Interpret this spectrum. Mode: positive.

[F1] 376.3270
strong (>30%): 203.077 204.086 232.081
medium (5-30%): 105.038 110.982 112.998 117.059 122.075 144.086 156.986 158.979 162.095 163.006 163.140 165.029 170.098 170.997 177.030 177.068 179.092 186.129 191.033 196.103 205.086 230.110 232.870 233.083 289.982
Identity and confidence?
Small ions: 170.098 C12H12N+. Elutes at 9.8 min.

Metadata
Sample origin: Bacillus velezensis
Instrument: Xevo G2 Q-Tof
Preparation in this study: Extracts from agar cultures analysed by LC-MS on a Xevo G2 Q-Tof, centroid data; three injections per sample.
Treatment: monoculture (no co-culture partner)
Medium: PDA
Study: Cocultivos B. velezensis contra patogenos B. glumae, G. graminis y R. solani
